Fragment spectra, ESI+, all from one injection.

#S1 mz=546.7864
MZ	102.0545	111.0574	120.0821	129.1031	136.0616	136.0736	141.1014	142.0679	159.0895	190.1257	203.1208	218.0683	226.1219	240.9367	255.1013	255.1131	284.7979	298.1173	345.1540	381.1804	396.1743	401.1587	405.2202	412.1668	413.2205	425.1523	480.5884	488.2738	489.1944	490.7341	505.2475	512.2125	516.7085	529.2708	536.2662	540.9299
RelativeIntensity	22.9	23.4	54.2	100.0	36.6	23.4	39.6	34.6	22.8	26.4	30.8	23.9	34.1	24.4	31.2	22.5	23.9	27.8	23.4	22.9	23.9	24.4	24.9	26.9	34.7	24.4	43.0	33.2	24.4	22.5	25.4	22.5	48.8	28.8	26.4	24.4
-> Small ions: 129.1031 C6H13N2O+, 102.0545 C4H8NO2+. The spectrum may be mixed. Eluted at 464 s. Collision energy 15.

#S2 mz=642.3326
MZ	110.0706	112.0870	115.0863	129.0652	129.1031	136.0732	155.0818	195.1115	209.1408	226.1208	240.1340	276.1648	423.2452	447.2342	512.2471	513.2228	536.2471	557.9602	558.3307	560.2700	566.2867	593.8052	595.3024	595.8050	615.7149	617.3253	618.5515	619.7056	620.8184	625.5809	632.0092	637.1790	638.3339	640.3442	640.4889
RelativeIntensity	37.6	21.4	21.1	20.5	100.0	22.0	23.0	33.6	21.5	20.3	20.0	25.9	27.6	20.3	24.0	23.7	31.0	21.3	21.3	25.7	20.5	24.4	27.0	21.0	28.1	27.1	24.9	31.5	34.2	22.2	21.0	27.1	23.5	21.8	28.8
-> Small ions: 155.0818 C7H11N2O2+, 129.1031 C6H13N2O+, 115.0863 C5H11N2O+, 112.0870 C5H10N3+. The spectrum may be mixed. Eluted at 472 s. Collision energy 15.

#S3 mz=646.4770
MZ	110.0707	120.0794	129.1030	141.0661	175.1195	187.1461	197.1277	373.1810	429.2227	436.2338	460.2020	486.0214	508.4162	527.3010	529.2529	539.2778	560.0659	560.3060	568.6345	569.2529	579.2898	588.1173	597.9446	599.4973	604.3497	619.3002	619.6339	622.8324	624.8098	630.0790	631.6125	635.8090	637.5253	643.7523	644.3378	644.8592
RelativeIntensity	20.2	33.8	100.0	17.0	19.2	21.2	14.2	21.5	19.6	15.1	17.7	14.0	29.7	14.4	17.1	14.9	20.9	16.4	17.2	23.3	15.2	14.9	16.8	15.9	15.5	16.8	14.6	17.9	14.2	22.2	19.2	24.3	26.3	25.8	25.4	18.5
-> Small ions: 141.0661 C6H9N2O2+, 129.1030 C6H13N2O+, 110.0707 C5H8N3+. Often a marker: 110.0707 (histidine immonium); isomers are possible. The spectrum may be mixed. Eluted at 480 s. Collision energy 15.

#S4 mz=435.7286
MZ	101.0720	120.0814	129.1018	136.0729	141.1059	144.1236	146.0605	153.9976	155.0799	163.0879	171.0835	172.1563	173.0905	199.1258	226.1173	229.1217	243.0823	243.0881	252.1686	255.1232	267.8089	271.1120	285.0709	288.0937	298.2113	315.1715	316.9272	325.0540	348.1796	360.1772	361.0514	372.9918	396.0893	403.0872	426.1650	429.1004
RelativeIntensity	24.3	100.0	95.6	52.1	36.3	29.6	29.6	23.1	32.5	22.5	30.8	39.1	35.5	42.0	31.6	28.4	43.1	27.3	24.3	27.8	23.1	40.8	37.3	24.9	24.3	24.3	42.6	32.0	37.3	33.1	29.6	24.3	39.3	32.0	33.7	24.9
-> Small ions: 120.0814 C8H10N+. Often a marker: 120.0814 (phenylalanine immonium); isomers are possible. The spectrum may be mixed. Eluted at 489 s. Collision energy 15.

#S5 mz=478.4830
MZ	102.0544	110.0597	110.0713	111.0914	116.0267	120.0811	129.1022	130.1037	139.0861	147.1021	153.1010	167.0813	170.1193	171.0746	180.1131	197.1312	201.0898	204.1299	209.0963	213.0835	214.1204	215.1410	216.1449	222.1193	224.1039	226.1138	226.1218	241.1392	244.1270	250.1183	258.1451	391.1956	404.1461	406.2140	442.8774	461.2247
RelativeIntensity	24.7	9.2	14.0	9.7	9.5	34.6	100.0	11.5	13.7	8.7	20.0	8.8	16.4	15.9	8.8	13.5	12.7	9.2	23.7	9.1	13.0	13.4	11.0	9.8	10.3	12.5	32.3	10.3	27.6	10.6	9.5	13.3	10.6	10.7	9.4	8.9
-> Small ions: 147.1021 C7H15O3+, 120.0811 C8H10N+, 111.0914 C6H11N2+, 110.0713 C5H8N3+, 102.0544 C4H8NO2+. Often a marker: 120.0811 (phenylalanine immonium); isomers are possible. The spectrum may be mixed. Eluted at 491 s. Collision energy 15.

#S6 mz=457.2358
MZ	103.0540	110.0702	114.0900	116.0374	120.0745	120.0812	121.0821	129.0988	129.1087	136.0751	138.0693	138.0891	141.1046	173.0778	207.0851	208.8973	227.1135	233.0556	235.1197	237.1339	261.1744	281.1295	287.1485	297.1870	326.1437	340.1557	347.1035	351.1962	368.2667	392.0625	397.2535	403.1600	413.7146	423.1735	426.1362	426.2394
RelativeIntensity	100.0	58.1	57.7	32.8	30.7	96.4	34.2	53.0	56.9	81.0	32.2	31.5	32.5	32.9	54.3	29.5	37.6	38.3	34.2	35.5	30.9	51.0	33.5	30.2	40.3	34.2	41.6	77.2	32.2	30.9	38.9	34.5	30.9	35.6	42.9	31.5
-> Small ions: 120.0812 C8H10N+, 103.0540 C8H7+. Often a marker: 120.0812 (phenylalanine immonium); isomers are possible. The spectrum may be mixed. Eluted at 497 s. Collision energy 15.

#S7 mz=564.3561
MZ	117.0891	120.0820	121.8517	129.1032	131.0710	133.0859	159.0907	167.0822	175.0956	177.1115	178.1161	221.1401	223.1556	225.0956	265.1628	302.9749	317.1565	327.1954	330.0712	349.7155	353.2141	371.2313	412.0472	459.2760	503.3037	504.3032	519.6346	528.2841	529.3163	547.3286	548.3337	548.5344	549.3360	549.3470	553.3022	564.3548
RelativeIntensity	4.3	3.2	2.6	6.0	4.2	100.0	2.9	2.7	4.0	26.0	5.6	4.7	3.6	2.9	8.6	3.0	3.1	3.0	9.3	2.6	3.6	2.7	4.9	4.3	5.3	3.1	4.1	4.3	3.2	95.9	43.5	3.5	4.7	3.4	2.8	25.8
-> Composition C24H54NO13+; not identified further. A better scan would help confirm this. Eluted at 534 s. Collision energy 15.

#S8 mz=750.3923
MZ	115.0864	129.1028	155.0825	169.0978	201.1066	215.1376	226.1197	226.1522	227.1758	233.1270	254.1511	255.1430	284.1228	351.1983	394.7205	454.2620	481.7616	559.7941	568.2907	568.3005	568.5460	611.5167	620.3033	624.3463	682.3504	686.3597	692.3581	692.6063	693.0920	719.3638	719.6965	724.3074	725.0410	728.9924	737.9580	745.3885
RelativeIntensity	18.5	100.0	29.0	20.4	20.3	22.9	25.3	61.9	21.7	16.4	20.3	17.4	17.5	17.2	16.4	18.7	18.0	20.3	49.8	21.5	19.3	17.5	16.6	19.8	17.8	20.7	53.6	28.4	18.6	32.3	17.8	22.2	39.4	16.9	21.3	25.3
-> Small ions: 129.1028 C6H13N2O+, 115.0864 C5H11N2O+. The spectrum may be mixed. Eluted at 544 s. Collision energy 15.

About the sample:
Instrument: Waters SYNAPT G2-S
